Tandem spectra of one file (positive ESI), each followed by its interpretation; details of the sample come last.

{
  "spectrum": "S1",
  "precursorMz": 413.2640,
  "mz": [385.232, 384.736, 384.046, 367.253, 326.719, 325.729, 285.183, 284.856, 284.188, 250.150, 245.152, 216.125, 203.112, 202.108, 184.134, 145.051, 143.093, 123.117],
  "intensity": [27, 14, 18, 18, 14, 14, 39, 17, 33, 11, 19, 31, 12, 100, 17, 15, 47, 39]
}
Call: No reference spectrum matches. Formula: undetermined. Losses from the precursor: C2H4 to 385.232. Small ions: 123.117 C9H15+. Eluted at 13.0 min.

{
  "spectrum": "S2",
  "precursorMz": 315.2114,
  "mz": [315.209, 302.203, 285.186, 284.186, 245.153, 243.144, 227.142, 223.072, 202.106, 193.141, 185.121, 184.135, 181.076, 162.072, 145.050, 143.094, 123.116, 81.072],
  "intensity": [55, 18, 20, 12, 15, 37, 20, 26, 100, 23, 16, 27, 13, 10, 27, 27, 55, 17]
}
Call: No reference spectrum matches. Formula: undetermined. Small ions: 81.072 C6H9+. Eluted at 13.1 min.

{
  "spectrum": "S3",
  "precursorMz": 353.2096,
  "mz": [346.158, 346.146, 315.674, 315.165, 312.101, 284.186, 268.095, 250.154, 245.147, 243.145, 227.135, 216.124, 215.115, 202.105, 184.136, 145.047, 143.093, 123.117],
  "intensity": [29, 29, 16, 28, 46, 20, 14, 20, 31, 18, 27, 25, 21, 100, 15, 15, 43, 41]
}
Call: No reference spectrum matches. Formula: undetermined. Small ions: 123.117 C9H15+. Eluted at 13.1 min.

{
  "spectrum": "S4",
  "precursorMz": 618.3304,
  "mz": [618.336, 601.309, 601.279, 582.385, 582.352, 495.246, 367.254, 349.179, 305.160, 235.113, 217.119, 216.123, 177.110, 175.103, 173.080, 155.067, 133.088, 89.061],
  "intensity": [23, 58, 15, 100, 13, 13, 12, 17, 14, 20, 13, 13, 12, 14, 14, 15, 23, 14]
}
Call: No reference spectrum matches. Formula: undetermined. Losses from the precursor: NH3 to 601.309, HCl to 582.352. Small ions: 89.061 C4H9O2+. Eluted at 13.1 min.

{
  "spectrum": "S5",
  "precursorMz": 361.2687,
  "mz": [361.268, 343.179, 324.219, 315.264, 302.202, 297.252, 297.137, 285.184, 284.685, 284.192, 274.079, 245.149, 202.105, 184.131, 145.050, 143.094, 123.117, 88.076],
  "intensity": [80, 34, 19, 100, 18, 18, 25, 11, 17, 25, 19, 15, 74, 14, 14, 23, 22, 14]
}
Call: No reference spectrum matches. Formula: undetermined. Losses from the precursor: CH2O2 to 315.264, CH2O2 + H2O to 297.252. Small ions: 88.076 C4H10NO+. Eluted at 13.2 min.

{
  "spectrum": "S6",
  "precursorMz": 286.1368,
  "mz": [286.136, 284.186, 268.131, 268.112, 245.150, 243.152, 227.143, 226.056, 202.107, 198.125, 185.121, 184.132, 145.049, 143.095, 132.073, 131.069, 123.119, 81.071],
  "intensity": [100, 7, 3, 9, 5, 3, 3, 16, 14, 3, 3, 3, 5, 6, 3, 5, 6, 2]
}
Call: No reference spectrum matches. Formula: undetermined. Small ions: 81.071 C6H9+. Eluted at 13.3 min.

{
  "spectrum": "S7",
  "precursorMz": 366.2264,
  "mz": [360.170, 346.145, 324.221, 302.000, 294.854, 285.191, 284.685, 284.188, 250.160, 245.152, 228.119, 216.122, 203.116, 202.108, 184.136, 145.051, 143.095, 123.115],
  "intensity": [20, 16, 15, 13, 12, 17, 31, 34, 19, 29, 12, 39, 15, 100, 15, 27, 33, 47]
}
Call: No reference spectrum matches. Formula candidates: C20H32NO5+ (67% of fragment height). Eluted at 13.3 min.

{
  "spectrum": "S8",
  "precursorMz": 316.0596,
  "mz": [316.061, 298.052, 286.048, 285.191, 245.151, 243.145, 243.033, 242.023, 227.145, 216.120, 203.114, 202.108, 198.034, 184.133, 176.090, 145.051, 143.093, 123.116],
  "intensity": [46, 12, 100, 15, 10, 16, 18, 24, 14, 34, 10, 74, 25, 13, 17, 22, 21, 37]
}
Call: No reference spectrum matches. Formula: undetermined. Losses from the precursor: H2O to 298.052, CH2O to 286.048. Eluted at 13.3 min.

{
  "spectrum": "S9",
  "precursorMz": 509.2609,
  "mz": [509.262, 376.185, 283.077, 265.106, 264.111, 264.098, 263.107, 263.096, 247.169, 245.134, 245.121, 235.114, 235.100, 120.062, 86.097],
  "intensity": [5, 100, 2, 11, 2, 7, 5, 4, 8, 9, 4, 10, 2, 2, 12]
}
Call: C24H37N4O8+; most likely C24H36N4O8 as [M+H]+. No structure assigned. Likely class: Polypeptides. Estimated probability 0.89. Eluted at 13.4 min.
Annotated peaks: 86.097: C5H12N+ | 235.114: C17H15O+ | 245.134: C19H17+ | 247.169: C16H23O2+ | 263.107: C18H15O2+ | 264.098: C12H14N3O4+ | 376.185: C19H26N3O5+ | 509.262: precursor

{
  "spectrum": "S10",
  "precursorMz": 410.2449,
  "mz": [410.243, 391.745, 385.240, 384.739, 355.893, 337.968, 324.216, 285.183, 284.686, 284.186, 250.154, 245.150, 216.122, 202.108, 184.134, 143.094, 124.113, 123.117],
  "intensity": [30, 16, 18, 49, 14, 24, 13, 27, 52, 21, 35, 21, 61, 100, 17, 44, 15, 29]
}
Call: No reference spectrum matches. Formula: undetermined. Small ions: 124.113 C8H14N+, 123.117 C9H15+. Eluted at 13.5 min.

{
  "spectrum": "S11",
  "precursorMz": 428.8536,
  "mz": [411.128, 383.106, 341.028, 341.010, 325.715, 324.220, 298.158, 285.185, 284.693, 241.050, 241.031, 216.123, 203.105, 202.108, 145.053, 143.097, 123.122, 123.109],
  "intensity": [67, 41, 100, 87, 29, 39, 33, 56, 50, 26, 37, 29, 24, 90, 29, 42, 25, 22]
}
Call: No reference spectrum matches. Formula: undetermined. Eluted at 13.6 min.

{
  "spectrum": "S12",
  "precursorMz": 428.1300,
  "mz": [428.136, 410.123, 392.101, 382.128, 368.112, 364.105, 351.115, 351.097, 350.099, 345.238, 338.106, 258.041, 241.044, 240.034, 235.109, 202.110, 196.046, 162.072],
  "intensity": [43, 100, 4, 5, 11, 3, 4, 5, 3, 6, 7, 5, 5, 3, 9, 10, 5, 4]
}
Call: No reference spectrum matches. Formula: undetermined. Losses from the precursor: H2O to 410.123, C2H4O2 to 368.112. Eluted at 13.7 min.

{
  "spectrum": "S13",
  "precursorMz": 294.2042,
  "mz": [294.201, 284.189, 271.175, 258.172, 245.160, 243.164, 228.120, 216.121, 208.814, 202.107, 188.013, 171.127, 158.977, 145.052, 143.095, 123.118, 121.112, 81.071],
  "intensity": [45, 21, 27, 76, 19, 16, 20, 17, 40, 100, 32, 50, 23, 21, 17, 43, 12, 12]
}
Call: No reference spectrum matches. Formula: undetermined. Small ions: 123.118 C9H15+, 81.071 C6H9+. Eluted at 13.7 min.

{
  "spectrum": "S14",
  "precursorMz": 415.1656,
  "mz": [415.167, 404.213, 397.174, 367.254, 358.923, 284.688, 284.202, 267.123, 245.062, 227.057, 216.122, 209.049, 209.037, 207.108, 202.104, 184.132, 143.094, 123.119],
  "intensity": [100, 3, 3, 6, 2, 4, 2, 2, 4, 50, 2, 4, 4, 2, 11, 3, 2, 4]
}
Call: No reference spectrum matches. Formula candidates: C22H27N2O4S+ (77% of fragment height). Small ions: 123.119 C9H15+. Eluted at 13.7 min.

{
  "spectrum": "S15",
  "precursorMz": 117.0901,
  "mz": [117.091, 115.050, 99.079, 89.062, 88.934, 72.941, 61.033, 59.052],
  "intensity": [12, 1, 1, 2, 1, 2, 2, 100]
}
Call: Best ion formula, uncertain: C6H13O2+. A better scan would help confirm this. Some main peaks are unassigned, so the spectrum may be mixed. Eluted at 13.8 min.

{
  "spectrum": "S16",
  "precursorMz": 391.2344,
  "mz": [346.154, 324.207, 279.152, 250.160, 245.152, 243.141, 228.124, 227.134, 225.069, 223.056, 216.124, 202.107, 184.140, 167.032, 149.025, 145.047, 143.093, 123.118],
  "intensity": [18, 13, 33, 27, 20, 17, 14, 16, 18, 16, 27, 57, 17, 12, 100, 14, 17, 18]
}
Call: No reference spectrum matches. Formula: undetermined. Small ions: 123.118 C9H15+. Eluted at 13.8 min.

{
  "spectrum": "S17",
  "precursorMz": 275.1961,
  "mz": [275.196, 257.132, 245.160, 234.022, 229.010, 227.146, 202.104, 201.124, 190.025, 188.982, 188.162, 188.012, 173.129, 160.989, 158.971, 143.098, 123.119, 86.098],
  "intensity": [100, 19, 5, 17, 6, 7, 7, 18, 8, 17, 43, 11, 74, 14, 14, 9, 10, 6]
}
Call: C13H27N2O4+; most likely C13H26N2O4 as [M+H]+. No structure assigned. Eluted at 13.9 min.

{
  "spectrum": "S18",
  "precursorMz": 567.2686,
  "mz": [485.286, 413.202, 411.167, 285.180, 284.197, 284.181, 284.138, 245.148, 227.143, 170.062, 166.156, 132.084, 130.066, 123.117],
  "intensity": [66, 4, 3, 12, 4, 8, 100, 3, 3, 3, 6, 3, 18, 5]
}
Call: Composition C32H35N6O4+; not identified further. A better scan would help confirm this. Estimated probability 0.97. Eluted at 13.9 min.
Annotated peaks: 123.117: C9H15+ | 130.066: C9H8N+

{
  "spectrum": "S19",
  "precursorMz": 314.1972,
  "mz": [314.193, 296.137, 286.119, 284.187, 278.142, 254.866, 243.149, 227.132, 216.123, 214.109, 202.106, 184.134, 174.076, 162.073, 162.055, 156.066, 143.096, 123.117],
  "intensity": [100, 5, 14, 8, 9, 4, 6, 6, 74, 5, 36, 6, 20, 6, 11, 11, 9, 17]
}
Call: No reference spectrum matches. Formula candidates: C16H28NO5+ (70% of fragment height). Losses from the precursor: CH2O to 284.187. Eluted at 13.9 min.

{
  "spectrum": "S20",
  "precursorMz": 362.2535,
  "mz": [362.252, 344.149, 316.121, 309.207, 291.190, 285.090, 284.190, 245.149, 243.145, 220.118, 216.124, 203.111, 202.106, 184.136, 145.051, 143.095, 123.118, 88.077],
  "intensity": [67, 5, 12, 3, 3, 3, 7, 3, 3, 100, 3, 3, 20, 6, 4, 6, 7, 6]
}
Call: Best ion formula, uncertain: C18H36NO6+. The call may need more than this one scan. Estimated probability 0.59. Eluted at 14.0 min.
Annotated peaks: 123.118: C9H15+ | 202.106: C9H16NO4+ | 220.118: C9H18NO5+ | 362.252: precursor

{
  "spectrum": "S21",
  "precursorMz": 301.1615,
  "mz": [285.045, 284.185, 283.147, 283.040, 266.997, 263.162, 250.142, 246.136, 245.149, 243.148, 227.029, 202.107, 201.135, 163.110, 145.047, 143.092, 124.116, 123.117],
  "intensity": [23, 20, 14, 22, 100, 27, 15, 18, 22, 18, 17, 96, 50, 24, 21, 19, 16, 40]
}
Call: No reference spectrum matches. Formula: undetermined. Eluted at 14.1 min.

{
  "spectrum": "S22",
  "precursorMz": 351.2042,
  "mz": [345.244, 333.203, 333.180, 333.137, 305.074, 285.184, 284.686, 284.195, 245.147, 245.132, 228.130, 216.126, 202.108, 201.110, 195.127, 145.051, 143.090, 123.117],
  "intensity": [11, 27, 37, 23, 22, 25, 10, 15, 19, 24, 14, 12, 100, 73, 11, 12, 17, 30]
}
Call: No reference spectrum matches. Formula: undetermined. Eluted at 14.3 min.

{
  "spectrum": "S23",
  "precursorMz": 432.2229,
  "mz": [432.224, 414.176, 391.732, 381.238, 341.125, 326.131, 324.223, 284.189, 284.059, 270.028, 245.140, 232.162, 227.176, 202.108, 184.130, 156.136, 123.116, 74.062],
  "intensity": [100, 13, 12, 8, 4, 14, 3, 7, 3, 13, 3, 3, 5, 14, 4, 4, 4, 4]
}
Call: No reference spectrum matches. Formula: undetermined. Small ions: 74.062 C3H8NO+. Eluted at 14.3 min.

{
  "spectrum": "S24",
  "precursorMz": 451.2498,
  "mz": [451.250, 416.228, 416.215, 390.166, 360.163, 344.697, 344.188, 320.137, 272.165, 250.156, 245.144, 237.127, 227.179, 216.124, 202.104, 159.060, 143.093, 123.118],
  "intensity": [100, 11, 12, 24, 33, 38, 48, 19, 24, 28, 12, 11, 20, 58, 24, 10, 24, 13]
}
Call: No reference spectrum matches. Formula: undetermined. Losses from the precursor: H2O + NH3 to 416.215. Small ions: 123.118 C9H15+. Eluted at 14.4 min.

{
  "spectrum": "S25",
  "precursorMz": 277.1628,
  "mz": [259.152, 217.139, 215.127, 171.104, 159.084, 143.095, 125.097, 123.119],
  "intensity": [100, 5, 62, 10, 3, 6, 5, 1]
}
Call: C13H25O6+; most likely C13H24O6 as [M+H]+. No structure assigned. A better scan would help confirm this. Estimated probability 0.88. Eluted at 14.5 min.
Annotated peaks: 125.097: C8H13O+ | 215.127: C11H19O4+ (C2H6O2 lost) | 259.152: C13H23O5+ (H2O lost)
Candidates for C13H24O6 [M+H]+, with the chance of each: bis(2-hydroxyethyl) nonanedioate, O=C(CCCCCCCC(=O)OCCO)OCCO (0.39) | 9-[2-(2-hydroxyethoxy)ethoxy]-9-oxononanoic acid, O=C(O)CCCCCCCC(=O)OCCOCCO (0.08) | something else (0.53)

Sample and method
Instrument: TripleTOF 5600
Material: culture medium
Run type: medium control
Treatment: 1 M NaCl (optimal)
Method: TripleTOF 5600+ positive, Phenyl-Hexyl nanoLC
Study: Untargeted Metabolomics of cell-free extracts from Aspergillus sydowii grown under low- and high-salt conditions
Tags: untargeted metabolomics, exometabolome, aspergillus
